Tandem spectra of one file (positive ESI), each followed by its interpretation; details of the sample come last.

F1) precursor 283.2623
57.0703,28 <C4H9+>
58.0821,21
69.0701,29 <C5H9+>
77.0906,25
80.1017,22
81.0701,41 <C6H9+>
83.0857,41 <C6H11+>
95.0855,37 <C7H11+>
109.1009,29 <C8H13+>
167.8762,26
201.7620,26
225.1382,27
283.2634,100 <C18H35O2+ precursor>
ID: Likely formula C18H34O2 ([M+H]+, ion C18H35O2+). tR 10.6 min.

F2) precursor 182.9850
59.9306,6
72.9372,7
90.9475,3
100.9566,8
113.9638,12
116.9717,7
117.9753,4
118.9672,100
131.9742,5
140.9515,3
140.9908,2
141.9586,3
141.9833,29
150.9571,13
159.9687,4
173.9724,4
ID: Likely inorganic or metal-containing ion. tR 10.6 min.

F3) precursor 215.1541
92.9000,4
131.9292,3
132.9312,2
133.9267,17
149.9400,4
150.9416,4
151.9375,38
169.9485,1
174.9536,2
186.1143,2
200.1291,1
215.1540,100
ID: Likely inorganic or metal-containing ion. tR 10.6 min.

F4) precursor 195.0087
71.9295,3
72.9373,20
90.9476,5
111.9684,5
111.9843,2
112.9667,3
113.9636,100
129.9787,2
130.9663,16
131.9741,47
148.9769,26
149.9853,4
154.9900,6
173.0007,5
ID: Likely inorganic or metal-containing ion. tR 10.6 min.

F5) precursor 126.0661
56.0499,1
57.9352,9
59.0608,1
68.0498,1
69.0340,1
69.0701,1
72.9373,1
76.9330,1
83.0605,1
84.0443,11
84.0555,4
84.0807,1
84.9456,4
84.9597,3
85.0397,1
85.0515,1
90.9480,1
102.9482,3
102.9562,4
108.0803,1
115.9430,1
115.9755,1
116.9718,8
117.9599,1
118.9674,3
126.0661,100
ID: Best ion formula, uncertain: C5H8N3O+. A better scan would help confirm this. tR 10.6 min.

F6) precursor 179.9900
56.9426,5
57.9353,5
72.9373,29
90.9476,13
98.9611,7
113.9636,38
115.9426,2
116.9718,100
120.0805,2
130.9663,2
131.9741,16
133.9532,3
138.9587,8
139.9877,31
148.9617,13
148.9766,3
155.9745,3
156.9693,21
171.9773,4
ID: Likely inorganic or metal-containing ion. tR 10.7 min.

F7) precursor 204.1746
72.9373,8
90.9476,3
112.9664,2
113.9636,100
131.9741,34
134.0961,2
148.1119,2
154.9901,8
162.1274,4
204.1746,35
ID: Best ion formula, uncertain: C14H22N+. This spectrum alone may not be enough to confirm it. Much of the strong signal is not assigned to this ion. tR 10.7 min.

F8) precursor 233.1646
72.0809,1 <C4H10N+>
105.0322,1
134.0963,2 <C9H12N+ loss of C5H9NO>
148.1118,18 <C10H14N+ loss of C4H7NO>
149.1155,1
150.9357,5
159.1040,1
162.1279,9 <C11H16N+ loss of C3H5NO>
163.1332,1
168.9459,9
174.1276,22 <C12H16N+ loss of C2H5NO>
176.1432,5 <C12H18N+ loss of C2H3NO>
190.1587,6 <C13H20N+ loss of HNCO>
216.1750,2
233.1648,100 <C14H21N2O+ precursor>
ID: Likely formula C14H20N2O ([M+H]+, ion C14H21N2O+). tR 10.7 min.

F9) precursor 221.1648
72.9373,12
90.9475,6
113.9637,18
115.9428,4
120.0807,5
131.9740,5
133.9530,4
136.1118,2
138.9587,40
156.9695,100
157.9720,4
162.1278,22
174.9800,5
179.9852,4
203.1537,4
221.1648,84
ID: Likely inorganic or metal-containing ion. tR 10.7 min.

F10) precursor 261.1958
133.0411,3
176.1431,7 <C12H18N+ loss of C4H7NO>
190.1588,4 <C13H20N+ loss of C3H5NO>
202.1585,15 <C14H20N+ loss of C2H5NO>
261.1958,100 <C16H25N2O+ precursor>
ID: Likely formula C16H24N2O ([M+H]+, ion C16H25N2O+). tR 10.7 min.

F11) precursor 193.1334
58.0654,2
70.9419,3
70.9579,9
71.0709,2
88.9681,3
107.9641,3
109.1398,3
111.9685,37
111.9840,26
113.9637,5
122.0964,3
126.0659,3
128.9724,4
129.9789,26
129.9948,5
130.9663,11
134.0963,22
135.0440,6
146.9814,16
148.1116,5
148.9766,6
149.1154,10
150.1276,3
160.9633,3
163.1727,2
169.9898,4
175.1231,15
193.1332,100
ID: Best ion formula, uncertain: C11H17N2O+. A better scan would help confirm this. tR 10.7 min.

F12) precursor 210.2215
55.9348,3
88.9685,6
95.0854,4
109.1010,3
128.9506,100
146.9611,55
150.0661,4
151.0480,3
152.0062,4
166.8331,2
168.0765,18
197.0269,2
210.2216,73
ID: Best ion formula, uncertain: C14H28N+. This ion alone may not settle the call. Much of the strong signal is not assigned to this ion. tR 10.7 min.

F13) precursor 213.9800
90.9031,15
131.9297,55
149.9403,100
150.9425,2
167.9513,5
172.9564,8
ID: Likely inorganic or metal-containing ion. tR 10.7 min.

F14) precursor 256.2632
56.0691,2
71.0857,2 <C5H11+>
74.0601,2 <C3H8NO+>
78.8857,2
88.0756,13 <C4H10NO+>
92.1019,2
102.0912,5 <C5H12NO+>
116.1069,3 <C6H14NO+>
256.2631,100 <C16H34NO+ precursor>
ID: [M+H]+ of C16H33NO; probably Palmitamide, CCCCCCCCCCCCCCCC(N)=O or a near isomer. Likely class: Fatty Acyls. tR 10.8 min.
Candidates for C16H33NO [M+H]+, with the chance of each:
  Palmitamide, CCCCCCCCCCCCCCCC(N)=O, p=0.76
  none of these, p=0.24

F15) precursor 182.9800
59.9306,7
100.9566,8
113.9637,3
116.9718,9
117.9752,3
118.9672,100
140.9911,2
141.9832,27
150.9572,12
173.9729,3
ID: Likely inorganic or metal-containing ion. tR 10.8 min.

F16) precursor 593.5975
309.3258,32 <C20H41N2+>
310.3092,100 <C20H40NO+>
311.3132,8
327.3364,24 <C20H43N2O+>
328.3398,3
593.5972,3 <C38H77N2O2+ precursor>
ID: [M+H]+ of C38H76N2O2; a weak lead is CCCCCCCCCCCCCCCCCC(=O)NCCNC(=O)CCCCCCCCCCCCCCCCC or something close to it. tR 10.8 min.
Candidates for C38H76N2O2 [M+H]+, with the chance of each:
  CCCCCCCCCCCCCCCCCC(=O)NCCNC(=O)CCCCCCCCCCCCCCCCC, p=0.44
  none of these, p=0.56

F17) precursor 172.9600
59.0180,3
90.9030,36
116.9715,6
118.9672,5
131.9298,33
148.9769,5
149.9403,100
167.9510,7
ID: Likely inorganic or metal-containing ion. tR 10.8 min.

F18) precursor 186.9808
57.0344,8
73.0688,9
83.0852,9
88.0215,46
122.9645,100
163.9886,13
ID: Likely inorganic or metal-containing ion. A better scan would help confirm this. tR 10.9 min.

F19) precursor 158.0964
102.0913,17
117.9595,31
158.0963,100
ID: Likely inorganic or metal-containing ion. A better scan would help confirm this. tR 10.9 min.

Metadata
Acquired on: Q Exactive
Run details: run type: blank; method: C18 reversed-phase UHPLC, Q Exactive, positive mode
Title: SEED - Rat Cecum
Repository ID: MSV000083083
